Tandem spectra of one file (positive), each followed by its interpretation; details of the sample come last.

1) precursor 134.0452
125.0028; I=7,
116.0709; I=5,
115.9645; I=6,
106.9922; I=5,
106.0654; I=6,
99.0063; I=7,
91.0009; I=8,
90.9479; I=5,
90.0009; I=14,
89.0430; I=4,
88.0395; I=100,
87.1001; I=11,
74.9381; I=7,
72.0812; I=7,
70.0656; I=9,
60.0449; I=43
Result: Likely Iminodiacetic acid, O=C(O)CNCC(=O)O (C4H7NO4, [M+H]+). Class: Carboxylic acids and derivatives. Estimated probability 0.81. It comes off at 2.5 min.
Annotated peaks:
- 60.0449 C2H6NO+ (loss of C2H2O3)
- 88.0395 C3H6NO2+ (loss of CH2O2)
Candidates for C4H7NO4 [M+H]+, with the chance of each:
- 81% Iminodiacetic acid, O=C(O)CNCC(=O)O
- 19% none of these

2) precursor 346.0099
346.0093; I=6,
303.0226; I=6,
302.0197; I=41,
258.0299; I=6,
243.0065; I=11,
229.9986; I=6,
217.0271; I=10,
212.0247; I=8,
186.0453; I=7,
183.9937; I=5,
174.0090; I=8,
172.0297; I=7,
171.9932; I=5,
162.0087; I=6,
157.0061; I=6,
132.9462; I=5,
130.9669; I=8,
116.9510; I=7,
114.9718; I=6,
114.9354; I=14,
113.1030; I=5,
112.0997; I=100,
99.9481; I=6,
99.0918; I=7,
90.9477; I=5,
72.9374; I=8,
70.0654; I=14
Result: Reads as iron adduct ion (FeC10H14N2O8+). A better scan would help confirm this. Estimated probability 0.70. It comes off at 2.6 min.

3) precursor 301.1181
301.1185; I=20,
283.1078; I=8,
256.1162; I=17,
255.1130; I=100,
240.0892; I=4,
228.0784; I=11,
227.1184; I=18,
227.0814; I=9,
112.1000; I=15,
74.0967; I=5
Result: Best ion formula, uncertain: C16H17N2O4+. Estimated probability 0.79. It comes off at 2.6 min.
Annotated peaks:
- 227.0814 C13H11N2O2+ (loss of C3H6O2)
- 227.1184 C14H15N2O+ (loss of C2H2O3)
- 228.0784 C14H12O3+•
- 255.1130 C15H15N2O2+ (loss of CH2O2)
- 283.1078 C16H15N2O3+ (loss of H2O)
- 301.1185 C16H17N2O4+ precursor

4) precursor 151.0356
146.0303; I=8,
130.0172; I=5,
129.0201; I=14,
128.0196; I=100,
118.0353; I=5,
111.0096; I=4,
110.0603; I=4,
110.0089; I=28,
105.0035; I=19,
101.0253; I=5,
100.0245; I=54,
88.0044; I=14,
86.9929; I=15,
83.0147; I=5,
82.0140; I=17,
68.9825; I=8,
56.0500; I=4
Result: Reads as magnesium adduct ion (MgC5H7N2O2+). Estimated probability 0.79. It comes off at 2.6 min.

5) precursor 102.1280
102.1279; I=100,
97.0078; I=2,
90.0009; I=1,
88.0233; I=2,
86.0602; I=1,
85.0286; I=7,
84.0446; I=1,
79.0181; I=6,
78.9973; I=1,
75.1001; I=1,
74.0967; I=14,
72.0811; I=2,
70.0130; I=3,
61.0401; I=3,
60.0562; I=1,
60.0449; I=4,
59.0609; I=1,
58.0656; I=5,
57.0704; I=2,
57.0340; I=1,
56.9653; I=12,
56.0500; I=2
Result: Ion C6H16N+, likely [M+H]+ of C6H15N; structure open. It comes off at 2.7 min.

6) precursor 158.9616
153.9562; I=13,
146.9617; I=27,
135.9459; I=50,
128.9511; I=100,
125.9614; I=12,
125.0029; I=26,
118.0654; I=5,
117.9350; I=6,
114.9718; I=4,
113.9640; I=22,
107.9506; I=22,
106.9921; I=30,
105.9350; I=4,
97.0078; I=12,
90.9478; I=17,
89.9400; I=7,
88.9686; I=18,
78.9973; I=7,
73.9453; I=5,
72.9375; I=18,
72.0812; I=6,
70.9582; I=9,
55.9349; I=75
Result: Likely inorganic or metal-containing ion. Estimated probability 0.80. It comes off at 2.7 min.

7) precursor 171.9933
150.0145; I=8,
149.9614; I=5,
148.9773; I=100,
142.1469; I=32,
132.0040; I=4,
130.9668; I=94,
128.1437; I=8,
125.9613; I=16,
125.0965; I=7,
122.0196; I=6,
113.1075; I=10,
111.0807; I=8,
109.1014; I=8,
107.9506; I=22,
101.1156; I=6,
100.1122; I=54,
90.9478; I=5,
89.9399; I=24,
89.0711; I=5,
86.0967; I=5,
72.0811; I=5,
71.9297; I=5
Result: Likely inorganic or metal-containing ion. Estimated probability 0.80. It comes off at 2.7 min.

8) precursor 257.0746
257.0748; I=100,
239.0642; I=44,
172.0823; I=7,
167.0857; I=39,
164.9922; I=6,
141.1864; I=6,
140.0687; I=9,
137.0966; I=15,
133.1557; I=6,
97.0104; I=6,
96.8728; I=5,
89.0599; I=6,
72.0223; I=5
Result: Best ion formula, uncertain: C14H13N2OS+. A better scan would help confirm this. Estimated probability 0.73. It comes off at 2.7 min.
Annotated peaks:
- 97.0104 C5H5S+
- 167.0857 C13H11+ (loss of CH2N2OS)
- 239.0642 C14H11N2S+ (loss of H2O)
- 257.0748 C14H13N2OS+ precursor

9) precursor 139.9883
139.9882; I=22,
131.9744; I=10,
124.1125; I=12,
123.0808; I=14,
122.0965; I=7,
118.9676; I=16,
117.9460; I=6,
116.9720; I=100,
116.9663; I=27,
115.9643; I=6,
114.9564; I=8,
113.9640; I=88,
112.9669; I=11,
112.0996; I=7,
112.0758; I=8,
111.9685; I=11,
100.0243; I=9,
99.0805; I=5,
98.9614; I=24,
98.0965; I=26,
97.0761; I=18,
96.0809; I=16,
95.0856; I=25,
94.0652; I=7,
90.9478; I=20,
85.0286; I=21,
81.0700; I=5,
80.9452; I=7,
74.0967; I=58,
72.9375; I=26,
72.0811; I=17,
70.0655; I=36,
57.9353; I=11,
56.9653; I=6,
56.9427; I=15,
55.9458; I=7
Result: Likely inorganic or metal-containing ion. Estimated probability 0.80. It comes off at 2.7 min.

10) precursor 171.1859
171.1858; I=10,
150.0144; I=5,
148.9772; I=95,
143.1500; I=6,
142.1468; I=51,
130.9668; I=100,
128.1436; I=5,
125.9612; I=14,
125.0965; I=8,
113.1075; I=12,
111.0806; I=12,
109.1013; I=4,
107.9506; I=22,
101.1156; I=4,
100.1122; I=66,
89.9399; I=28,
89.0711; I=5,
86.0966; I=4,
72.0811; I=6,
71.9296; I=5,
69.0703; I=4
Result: Ion formula C10H23N2+; adduct and structure open. A better scan would help confirm this. Some main peaks are unassigned, so the spectrum may be mixed. It comes off at 2.7 min.

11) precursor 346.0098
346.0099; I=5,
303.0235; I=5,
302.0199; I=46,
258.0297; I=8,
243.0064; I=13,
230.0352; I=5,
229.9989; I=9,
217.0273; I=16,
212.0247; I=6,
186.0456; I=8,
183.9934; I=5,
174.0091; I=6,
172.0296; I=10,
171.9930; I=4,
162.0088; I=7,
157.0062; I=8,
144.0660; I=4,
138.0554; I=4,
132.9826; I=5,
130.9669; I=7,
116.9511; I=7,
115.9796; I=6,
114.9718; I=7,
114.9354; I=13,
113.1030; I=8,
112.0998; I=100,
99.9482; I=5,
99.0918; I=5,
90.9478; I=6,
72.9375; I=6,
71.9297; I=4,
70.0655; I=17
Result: Reads as iron adduct ion (FeC10H14N2O8+). A better scan would help confirm this. Estimated probability 0.69. It comes off at 2.7 min.

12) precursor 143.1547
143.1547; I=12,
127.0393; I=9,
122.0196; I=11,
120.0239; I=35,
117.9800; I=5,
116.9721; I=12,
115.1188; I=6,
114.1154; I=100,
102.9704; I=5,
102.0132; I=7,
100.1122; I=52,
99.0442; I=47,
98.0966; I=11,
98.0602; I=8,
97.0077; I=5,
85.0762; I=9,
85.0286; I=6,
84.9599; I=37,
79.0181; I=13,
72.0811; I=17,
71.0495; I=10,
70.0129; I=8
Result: Ion C8H19N2+, likely [M+H]+ of C8H18N2; structure open. Estimated probability 0.85. It comes off at 2.8 min.
Annotated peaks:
- 72.0811 C4H10N+ (loss of C4H9N)
- 85.0762 C4H9N2+ (loss of C4H10)
- 98.0966 C6H12N+ (loss of C2H7N)
- 100.1122 C6H14N+ (loss of C2H5N)
- 143.1547 C8H19N2+ precursor

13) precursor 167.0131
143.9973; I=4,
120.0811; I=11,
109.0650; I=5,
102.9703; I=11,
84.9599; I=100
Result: Reads as calcium adduct ion (CaC5H7N2O2+). Estimated probability 0.86. It comes off at 2.8 min.

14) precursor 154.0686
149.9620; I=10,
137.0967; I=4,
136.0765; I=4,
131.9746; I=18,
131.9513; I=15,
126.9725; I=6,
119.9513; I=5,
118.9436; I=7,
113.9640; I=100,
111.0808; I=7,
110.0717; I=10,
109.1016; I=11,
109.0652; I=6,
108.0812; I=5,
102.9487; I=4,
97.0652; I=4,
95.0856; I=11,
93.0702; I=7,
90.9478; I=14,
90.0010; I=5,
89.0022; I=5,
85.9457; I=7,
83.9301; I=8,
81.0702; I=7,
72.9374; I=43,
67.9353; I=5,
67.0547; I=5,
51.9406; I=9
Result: By mass alone: 95.0856 C7H11+, 93.0702 C7H9+, 81.0702 C6H9+. It comes off at 2.8 min.

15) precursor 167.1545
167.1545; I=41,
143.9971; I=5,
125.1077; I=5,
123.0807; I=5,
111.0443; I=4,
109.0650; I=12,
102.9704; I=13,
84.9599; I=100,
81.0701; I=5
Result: Best ion formula, uncertain: C10H19N2+. The call may need more than this one scan. Some main peaks are unassigned, so the spectrum may be mixed. It comes off at 2.8 min.

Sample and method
Species: Homo sapiens
Instrument: Q Exactive
Study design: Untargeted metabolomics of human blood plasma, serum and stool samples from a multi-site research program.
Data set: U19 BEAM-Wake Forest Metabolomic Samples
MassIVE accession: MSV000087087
